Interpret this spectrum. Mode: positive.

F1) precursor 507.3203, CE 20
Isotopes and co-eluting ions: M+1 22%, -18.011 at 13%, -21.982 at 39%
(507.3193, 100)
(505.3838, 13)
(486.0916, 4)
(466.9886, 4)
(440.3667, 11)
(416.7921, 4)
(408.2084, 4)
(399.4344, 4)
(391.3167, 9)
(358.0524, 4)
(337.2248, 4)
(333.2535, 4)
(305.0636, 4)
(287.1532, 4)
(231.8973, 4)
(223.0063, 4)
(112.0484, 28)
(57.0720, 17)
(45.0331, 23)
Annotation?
Fragments with one fitting formula: 112.0484 C4H6N3O+, 45.0331 C2H5O+. Formula: undetermined. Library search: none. Retention 18.5 min.

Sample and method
Sample origin: Homo sapiens
Instrument: Bruker TIMS tof MS
Study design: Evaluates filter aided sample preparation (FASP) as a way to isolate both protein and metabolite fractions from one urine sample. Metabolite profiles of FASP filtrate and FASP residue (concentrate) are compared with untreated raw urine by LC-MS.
Material: urine
Extract: FASP filtrate
This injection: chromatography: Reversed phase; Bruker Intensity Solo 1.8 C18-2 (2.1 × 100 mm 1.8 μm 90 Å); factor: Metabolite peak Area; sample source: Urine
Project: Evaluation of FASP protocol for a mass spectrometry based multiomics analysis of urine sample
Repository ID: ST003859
